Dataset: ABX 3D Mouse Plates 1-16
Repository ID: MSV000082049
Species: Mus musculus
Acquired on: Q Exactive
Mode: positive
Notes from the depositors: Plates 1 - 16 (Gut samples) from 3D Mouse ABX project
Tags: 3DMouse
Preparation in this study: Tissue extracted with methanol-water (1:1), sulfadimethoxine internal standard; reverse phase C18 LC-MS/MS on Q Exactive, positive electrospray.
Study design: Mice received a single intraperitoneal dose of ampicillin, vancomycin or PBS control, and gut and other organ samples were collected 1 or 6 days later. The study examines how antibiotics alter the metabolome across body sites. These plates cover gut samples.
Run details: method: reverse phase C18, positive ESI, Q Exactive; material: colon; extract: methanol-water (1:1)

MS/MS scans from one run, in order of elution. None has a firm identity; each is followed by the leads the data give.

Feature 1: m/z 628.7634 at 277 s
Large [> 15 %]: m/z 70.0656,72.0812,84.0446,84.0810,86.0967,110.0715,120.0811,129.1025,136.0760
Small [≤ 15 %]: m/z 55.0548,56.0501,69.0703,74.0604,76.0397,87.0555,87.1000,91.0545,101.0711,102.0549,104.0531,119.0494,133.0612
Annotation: Low-mass fragments fit 136.0760 C8H10NO+, 129.1025 C6H13N2O+, 120.0811 C8H10N+, 110.0715 C5H8N3+, 102.0549 C4H8NO2+, 101.0711 C4H9N2O+, 91.0545 C7H7+, 87.0555 C3H7N2O+, 86.0967 C5H12N+, 84.0810 C5H10N+, 84.0446 C4H6NO+, 76.0397 C2H6NO2+, 74.0604 C3H8NO+, 72.0812 C4H10N+, 70.0656 C4H8N+, 69.0703 C5H9+, 56.0501 C3H6N+, 55.0548 C4H7+. Possible markers: 136.0760 (tyrosine immonium), 120.0811 (phenylalanine immonium), 110.0715 (histidine immonium). No confident formula. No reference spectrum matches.

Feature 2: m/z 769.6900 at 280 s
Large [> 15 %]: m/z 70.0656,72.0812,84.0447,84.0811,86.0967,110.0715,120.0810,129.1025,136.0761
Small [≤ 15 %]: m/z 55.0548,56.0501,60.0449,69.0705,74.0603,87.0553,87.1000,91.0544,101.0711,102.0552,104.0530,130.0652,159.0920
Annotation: Low-mass fragments fit 159.0920 C10H11N2+, 136.0761 C8H10NO+, 129.1025 C6H13N2O+, 120.0810 C8H10N+, 110.0715 C5H8N3+, 102.0552 C4H8NO2+, 101.0711 C4H9N2O+, 91.0544 C7H7+, 87.0553 C3H7N2O+, 86.0967 C5H12N+, 84.0811 C5H10N+, 84.0447 C4H6NO+, 74.0603 C3H8NO+, 72.0812 C4H10N+, 70.0656 C4H8N+, 69.0705 C5H9+, 60.0449 C2H6NO+, 56.0501 C3H6N+, 55.0548 C4H7+. Possible markers: 136.0761 (tyrosine immonium), 120.0810 (phenylalanine immonium), 110.0715 (histidine immonium). No confident formula. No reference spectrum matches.

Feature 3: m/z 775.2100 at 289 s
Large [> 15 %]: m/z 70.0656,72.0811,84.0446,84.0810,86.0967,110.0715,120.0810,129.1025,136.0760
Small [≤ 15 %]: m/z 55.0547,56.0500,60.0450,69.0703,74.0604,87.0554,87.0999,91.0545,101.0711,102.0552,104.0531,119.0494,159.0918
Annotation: Low-mass fragments fit 159.0918 C10H11N2+, 136.0760 C8H10NO+, 129.1025 C6H13N2O+, 120.0810 C8H10N+, 110.0715 C5H8N3+, 102.0552 C4H8NO2+, 101.0711 C4H9N2O+, 91.0545 C7H7+, 87.0554 C3H7N2O+, 86.0967 C5H12N+, 84.0810 C5H10N+, 84.0446 C4H6NO+, 74.0604 C3H8NO+, 72.0811 C4H10N+, 70.0656 C4H8N+, 69.0703 C5H9+, 56.0500 C3H6N+, 55.0547 C4H7+. Possible markers: 136.0760 (tyrosine immonium), 120.0810 (phenylalanine immonium), 110.0715 (histidine immonium). No confident formula. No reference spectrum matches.

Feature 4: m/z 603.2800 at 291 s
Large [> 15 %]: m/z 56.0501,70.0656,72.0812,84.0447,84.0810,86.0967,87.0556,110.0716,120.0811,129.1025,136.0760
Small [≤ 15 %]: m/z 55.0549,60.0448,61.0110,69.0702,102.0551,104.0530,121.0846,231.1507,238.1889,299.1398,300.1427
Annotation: Low-mass fragments fit 136.0760 C8H10NO+, 129.1025 C6H13N2O+, 120.0811 C8H10N+, 110.0716 C5H8N3+, 102.0551 C4H8NO2+, 87.0556 C3H7N2O+, 86.0967 C5H12N+, 84.0810 C5H10N+, 84.0447 C4H6NO+, 72.0812 C4H10N+, 70.0656 C4H8N+, 69.0702 C5H9+, 60.0448 C2H6NO+, 56.0501 C3H6N+, 55.0549 C4H7+. Possible markers: 136.0760 (tyrosine immonium), 120.0811 (phenylalanine immonium), 110.0716 (histidine immonium). No confident formula. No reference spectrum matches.

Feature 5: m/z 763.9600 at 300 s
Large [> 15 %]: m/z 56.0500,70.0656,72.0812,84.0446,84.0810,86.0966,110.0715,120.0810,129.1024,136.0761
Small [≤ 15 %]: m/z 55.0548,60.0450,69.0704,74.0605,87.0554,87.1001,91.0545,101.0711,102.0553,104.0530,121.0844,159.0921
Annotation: Low-mass fragments fit 159.0921 C10H11N2+, 136.0761 C8H10NO+, 129.1024 C6H13N2O+, 120.0810 C8H10N+, 110.0715 C5H8N3+, 102.0553 C4H8NO2+, 101.0711 C4H9N2O+, 91.0545 C7H7+, 87.0554 C3H7N2O+, 86.0966 C5H12N+, 84.0810 C5H10N+, 84.0446 C4H6NO+, 74.0605 C3H8NO+, 72.0812 C4H10N+, 70.0656 C4H8N+, 60.0450 C2H6NO+, 56.0500 C3H6N+, 55.0548 C4H7+. Possible markers: 136.0761 (tyrosine immonium), 120.0810 (phenylalanine immonium), 110.0715 (histidine immonium). No confident formula. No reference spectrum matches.

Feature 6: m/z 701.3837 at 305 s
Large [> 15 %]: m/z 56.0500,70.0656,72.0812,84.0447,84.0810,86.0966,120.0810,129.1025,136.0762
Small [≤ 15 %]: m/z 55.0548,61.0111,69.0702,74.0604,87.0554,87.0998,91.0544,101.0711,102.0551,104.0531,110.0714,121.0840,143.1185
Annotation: Low-mass fragments fit 143.1185 C7H15N2O+, 136.0762 C8H10NO+, 129.1025 C6H13N2O+, 120.0810 C8H10N+, 110.0714 C5H8N3+, 102.0551 C4H8NO2+, 101.0711 C4H9N2O+, 91.0544 C7H7+, 86.0966 C5H12N+, 84.0810 C5H10N+, 84.0447 C4H6NO+, 74.0604 C3H8NO+, 72.0812 C4H10N+, 70.0656 C4H8N+, 56.0500 C3H6N+, 55.0548 C4H7+. Possible markers: 136.0762 (tyrosine immonium), 120.0810 (phenylalanine immonium), 86.0966 (leucine or isoleucine immonium). No confident formula. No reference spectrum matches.

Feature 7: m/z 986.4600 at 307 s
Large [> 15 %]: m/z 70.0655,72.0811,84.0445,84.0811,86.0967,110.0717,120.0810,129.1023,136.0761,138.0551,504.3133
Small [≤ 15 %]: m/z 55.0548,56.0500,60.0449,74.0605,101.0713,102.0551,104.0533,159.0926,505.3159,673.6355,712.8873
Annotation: Low-mass fragments fit 138.0551 C7H8NO2+, 136.0761 C8H10NO+, 129.1023 C6H13N2O+, 120.0810 C8H10N+, 110.0717 C5H8N3+, 101.0713 C4H9N2O+, 86.0967 C5H12N+, 84.0811 C5H10N+, 84.0445 C4H6NO+, 74.0605 C3H8NO+, 72.0811 C4H10N+, 70.0655 C4H8N+, 60.0449 C2H6NO+, 56.0500 C3H6N+, 55.0548 C4H7+. Possible markers: 136.0761 (tyrosine immonium), 120.0810 (phenylalanine immonium), 110.0717 (histidine immonium). No confident formula. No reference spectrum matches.

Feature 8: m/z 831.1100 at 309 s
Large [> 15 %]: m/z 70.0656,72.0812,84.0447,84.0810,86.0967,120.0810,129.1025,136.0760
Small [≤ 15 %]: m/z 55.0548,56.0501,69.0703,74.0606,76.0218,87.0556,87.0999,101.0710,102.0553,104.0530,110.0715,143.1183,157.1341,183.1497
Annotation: Low-mass fragments fit 136.0760 C8H10NO+, 129.1025 C6H13N2O+, 120.0810 C8H10N+, 110.0715 C5H8N3+, 102.0553 C4H8NO2+, 101.0710 C4H9N2O+, 86.0967 C5H12N+, 84.0810 C5H10N+, 84.0447 C4H6NO+, 72.0812 C4H10N+, 70.0656 C4H8N+, 56.0501 C3H6N+. Possible markers: 136.0760 (tyrosine immonium), 120.0810 (phenylalanine immonium), 86.0967 (leucine or isoleucine immonium). No confident formula. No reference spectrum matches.

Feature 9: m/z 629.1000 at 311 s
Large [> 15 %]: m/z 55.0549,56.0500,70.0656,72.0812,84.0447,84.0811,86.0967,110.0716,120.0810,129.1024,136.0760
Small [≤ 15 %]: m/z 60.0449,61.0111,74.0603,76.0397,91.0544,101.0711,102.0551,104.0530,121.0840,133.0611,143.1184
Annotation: Low-mass fragments fit 136.0760 C8H10NO+, 129.1024 C6H13N2O+, 120.0810 C8H10N+, 110.0716 C5H8N3+, 102.0551 C4H8NO2+, 101.0711 C4H9N2O+, 91.0544 C7H7+, 86.0967 C5H12N+, 84.0811 C5H10N+, 84.0447 C4H6NO+, 76.0397 C2H6NO2+, 74.0603 C3H8NO+, 72.0812 C4H10N+, 70.0656 C4H8N+, 56.0500 C3H6N+, 55.0549 C4H7+. Possible markers: 136.0760 (tyrosine immonium), 120.0810 (phenylalanine immonium), 110.0716 (histidine immonium). Candidate ion formulas, none certain: C26H21N4O15+ 0.12. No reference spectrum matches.

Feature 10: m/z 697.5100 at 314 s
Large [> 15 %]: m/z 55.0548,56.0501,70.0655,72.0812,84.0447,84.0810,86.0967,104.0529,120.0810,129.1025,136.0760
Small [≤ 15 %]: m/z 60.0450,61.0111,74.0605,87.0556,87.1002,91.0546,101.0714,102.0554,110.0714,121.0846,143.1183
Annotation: Low-mass fragments fit 136.0760 C8H10NO+, 129.1025 C6H13N2O+, 120.0810 C8H10N+, 110.0714 C5H8N3+, 102.0554 C4H8NO2+, 101.0714 C4H9N2O+, 86.0967 C5H12N+, 84.0810 C5H10N+, 84.0447 C4H6NO+, 74.0605 C3H8NO+, 72.0812 C4H10N+, 70.0655 C4H8N+, 60.0450 C2H6NO+, 56.0501 C3H6N+, 55.0548 C4H7+. Possible markers: 136.0760 (tyrosine immonium), 120.0810 (phenylalanine immonium), 86.0967 (leucine or isoleucine immonium). No confident formula. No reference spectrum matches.

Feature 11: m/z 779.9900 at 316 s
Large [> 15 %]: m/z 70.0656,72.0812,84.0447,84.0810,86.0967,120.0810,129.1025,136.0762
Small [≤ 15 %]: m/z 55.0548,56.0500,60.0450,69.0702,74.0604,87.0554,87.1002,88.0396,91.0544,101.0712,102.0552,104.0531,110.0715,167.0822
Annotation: Low-mass fragments fit 136.0762 C8H10NO+, 129.1025 C6H13N2O+, 120.0810 C8H10N+, 110.0715 C5H8N3+, 102.0552 C4H8NO2+, 101.0712 C4H9N2O+, 86.0967 C5H12N+, 84.0810 C5H10N+, 84.0447 C4H6NO+, 72.0812 C4H10N+, 70.0656 C4H8N+, 56.0500 C3H6N+, 55.0548 C4H7+. Possible markers: 136.0762 (tyrosine immonium), 120.0810 (phenylalanine immonium), 86.0967 (leucine or isoleucine immonium). No confident formula. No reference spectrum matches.

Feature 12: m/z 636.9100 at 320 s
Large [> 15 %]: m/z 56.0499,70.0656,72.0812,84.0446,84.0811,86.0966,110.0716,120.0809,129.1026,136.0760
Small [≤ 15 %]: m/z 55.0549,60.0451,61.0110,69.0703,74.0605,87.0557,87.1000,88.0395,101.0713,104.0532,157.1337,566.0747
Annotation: Low-mass fragments fit 136.0760 C8H10NO+, 129.1026 C6H13N2O+, 120.0809 C8H10N+, 110.0716 C5H8N3+, 101.0713 C4H9N2O+, 88.0395 C3H6NO2+, 87.0557 C3H7N2O+, 86.0966 C5H12N+, 84.0811 C5H10N+, 84.0446 C4H6NO+, 74.0605 C3H8NO+, 72.0812 C4H10N+, 70.0656 C4H8N+, 56.0499 C3H6N+, 55.0549 C4H7+. Possible markers: 136.0760 (tyrosine immonium), 120.0809 (phenylalanine immonium), 110.0716 (histidine immonium). No confident formula. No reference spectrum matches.

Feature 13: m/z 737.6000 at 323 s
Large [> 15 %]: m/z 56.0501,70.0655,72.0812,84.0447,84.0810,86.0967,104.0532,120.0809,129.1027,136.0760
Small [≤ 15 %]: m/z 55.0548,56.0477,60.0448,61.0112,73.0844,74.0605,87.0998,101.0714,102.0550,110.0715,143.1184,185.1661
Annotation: Low-mass fragments fit 136.0760 C8H10NO+, 129.1027 C6H13N2O+, 120.0809 C8H10N+, 110.0715 C5H8N3+, 102.0550 C4H8NO2+, 101.0714 C4H9N2O+, 86.0967 C5H12N+, 84.0810 C5H10N+, 84.0447 C4H6NO+, 74.0605 C3H8NO+, 72.0812 C4H10N+, 70.0655 C4H8N+, 56.0501 C3H6N+, 55.0548 C4H7+. Possible markers: 136.0760 (tyrosine immonium), 120.0809 (phenylalanine immonium), 86.0967 (leucine or isoleucine immonium). No confident formula. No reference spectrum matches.

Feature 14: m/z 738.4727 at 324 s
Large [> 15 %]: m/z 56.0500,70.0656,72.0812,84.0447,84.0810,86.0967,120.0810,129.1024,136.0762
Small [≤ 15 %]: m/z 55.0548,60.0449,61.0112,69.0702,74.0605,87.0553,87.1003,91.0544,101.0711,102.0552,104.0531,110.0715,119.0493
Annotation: Low-mass fragments fit 136.0762 C8H10NO+, 129.1024 C6H13N2O+, 120.0810 C8H10N+, 110.0715 C5H8N3+, 102.0552 C4H8NO2+, 101.0711 C4H9N2O+, 86.0967 C5H12N+, 84.0810 C5H10N+, 84.0447 C4H6NO+, 72.0812 C4H10N+, 70.0656 C4H8N+, 60.0449 C2H6NO+, 56.0500 C3H6N+, 55.0548 C4H7+. Possible markers: 136.0762 (tyrosine immonium), 120.0810 (phenylalanine immonium), 86.0967 (leucine or isoleucine immonium). No confident formula. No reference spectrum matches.

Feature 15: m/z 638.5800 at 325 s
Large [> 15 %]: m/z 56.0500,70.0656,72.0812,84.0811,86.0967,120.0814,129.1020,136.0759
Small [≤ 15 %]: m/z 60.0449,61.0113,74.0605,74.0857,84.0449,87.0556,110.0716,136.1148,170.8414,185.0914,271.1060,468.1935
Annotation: Low-mass fragments fit 136.0759 C8H10NO+, 120.0814 C8H10N+, 110.0716 C5H8N3+, 87.0556 C3H7N2O+, 86.0967 C5H12N+, 84.0811 C5H10N+, 84.0449 C4H6NO+, 74.0605 C3H8NO+, 72.0812 C4H10N+, 70.0656 C4H8N+, 60.0449 C2H6NO+, 56.0500 C3H6N+. Possible markers: 136.0759 (tyrosine immonium), 120.0814 (phenylalanine immonium), 86.0967 (leucine or isoleucine immonium). No confident formula. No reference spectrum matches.

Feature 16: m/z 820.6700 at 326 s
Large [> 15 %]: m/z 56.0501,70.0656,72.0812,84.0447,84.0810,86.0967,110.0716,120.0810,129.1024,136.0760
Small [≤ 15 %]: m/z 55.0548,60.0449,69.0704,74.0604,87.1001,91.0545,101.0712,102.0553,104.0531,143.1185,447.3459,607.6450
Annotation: Low-mass fragments fit 136.0760 C8H10NO+, 129.1024 C6H13N2O+, 120.0810 C8H10N+, 110.0716 C5H8N3+, 102.0553 C4H8NO2+, 86.0967 C5H12N+, 84.0810 C5H10N+, 84.0447 C4H6NO+, 72.0812 C4H10N+, 70.0656 C4H8N+, 60.0449 C2H6NO+, 56.0501 C3H6N+, 55.0548 C4H7+. Possible markers: 136.0760 (tyrosine immonium), 120.0810 (phenylalanine immonium), 110.0716 (histidine immonium). No confident formula. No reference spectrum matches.

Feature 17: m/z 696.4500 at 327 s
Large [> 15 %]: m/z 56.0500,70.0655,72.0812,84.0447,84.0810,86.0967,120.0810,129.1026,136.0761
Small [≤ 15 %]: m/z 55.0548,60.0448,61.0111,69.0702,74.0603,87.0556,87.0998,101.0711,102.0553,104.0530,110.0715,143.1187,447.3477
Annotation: Low-mass fragments fit 136.0761 C8H10NO+, 129.1026 C6H13N2O+, 120.0810 C8H10N+, 110.0715 C5H8N3+, 102.0553 C4H8NO2+, 101.0711 C4H9N2O+, 86.0967 C5H12N+, 84.0810 C5H10N+, 84.0447 C4H6NO+, 72.0812 C4H10N+, 70.0655 C4H8N+, 56.0500 C3H6N+, 55.0548 C4H7+. Possible markers: 136.0761 (tyrosine immonium), 120.0810 (phenylalanine immonium), 86.0967 (leucine or isoleucine immonium). No confident formula. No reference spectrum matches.

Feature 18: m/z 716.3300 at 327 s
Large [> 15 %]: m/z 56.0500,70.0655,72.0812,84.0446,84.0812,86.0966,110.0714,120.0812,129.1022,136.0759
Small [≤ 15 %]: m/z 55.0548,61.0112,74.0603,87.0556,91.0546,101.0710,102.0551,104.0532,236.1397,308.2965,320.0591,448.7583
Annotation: Low-mass fragments fit 136.0759 C8H10NO+, 129.1022 C6H13N2O+, 120.0812 C8H10N+, 110.0714 C5H8N3+, 102.0551 C4H8NO2+, 87.0556 C3H7N2O+, 86.0966 C5H12N+, 84.0812 C5H10N+, 84.0446 C4H6NO+, 74.0603 C3H8NO+, 72.0812 C4H10N+, 70.0655 C4H8N+, 56.0500 C3H6N+, 55.0548 C4H7+. Possible markers: 136.0759 (tyrosine immonium), 120.0812 (phenylalanine immonium), 110.0714 (histidine immonium). Candidate ion formulas, none certain: C39H50N5O4S2+ 0.25. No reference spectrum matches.

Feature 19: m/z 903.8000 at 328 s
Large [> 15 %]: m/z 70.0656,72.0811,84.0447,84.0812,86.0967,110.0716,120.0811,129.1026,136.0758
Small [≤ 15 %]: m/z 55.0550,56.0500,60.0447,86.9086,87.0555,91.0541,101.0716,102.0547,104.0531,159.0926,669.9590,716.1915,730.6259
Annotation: Low-mass fragments fit 136.0758 C8H10NO+, 129.1026 C6H13N2O+, 120.0811 C8H10N+, 110.0716 C5H8N3+, 87.0555 C3H7N2O+, 86.0967 C5H12N+, 84.0812 C5H10N+, 84.0447 C4H6NO+, 72.0811 C4H10N+, 70.0656 C4H8N+, 56.0500 C3H6N+. Possible markers: 136.0758 (tyrosine immonium), 120.0811 (phenylalanine immonium), 110.0716 (histidine immonium). No confident formula. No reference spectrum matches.

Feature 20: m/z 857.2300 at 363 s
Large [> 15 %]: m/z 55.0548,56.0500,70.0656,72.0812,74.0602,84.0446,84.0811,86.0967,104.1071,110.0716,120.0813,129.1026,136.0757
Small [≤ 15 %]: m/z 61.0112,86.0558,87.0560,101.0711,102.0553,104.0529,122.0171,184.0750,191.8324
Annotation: Low-mass fragments fit 136.0757 C8H10NO+, 129.1026 C6H13N2O+, 120.0813 C8H10N+, 110.0716 C5H8N3+, 104.1071 C5H14NO+, 101.0711 C4H9N2O+, 86.0967 C5H12N+, 84.0811 C5H10N+, 84.0446 C4H6NO+, 74.0602 C3H8NO+, 72.0812 C4H10N+, 70.0656 C4H8N+, 56.0500 C3H6N+, 55.0548 C4H7+. Possible markers: 136.0757 (tyrosine immonium), 120.0813 (phenylalanine immonium), 110.0716 (histidine immonium). No confident formula. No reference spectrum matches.

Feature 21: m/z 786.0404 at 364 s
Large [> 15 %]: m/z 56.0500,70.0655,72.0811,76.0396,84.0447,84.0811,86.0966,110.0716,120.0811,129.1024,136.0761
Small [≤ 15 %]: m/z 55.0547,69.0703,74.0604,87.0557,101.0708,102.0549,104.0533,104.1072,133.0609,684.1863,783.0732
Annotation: Low-mass fragments fit 136.0761 C8H10NO+, 129.1024 C6H13N2O+, 120.0811 C8H10N+, 110.0716 C5H8N3+, 104.1072 C5H14NO+, 101.0708 C4H9N2O+, 86.0966 C5H12N+, 84.0811 C5H10N+, 84.0447 C4H6NO+, 76.0396 C2H6NO2+, 74.0604 C3H8NO+, 72.0811 C4H10N+, 70.0655 C4H8N+, 56.0500 C3H6N+, 55.0547 C4H7+. Possible markers: 136.0761 (tyrosine immonium), 120.0811 (phenylalanine immonium), 110.0716 (histidine immonium). No confident formula. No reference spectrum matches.

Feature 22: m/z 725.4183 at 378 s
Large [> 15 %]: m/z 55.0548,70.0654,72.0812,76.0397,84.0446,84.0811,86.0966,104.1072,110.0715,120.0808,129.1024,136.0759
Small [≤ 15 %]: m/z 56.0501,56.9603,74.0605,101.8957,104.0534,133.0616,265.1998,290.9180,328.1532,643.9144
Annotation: Low-mass fragments fit 136.0759 C8H10NO+, 129.1024 C6H13N2O+, 120.0808 C8H10N+, 110.0715 C5H8N3+, 104.1072 C5H14NO+, 86.0966 C5H12N+, 84.0811 C5H10N+, 84.0446 C4H6NO+, 76.0397 C2H6NO2+, 74.0605 C3H8NO+, 72.0812 C4H10N+, 70.0654 C4H8N+, 56.0501 C3H6N+, 55.0548 C4H7+. Possible markers: 136.0759 (tyrosine immonium), 120.0808 (phenylalanine immonium), 110.0715 (histidine immonium). Candidate ion formulas, none certain: C32H61N4O14+ 0.11. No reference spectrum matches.
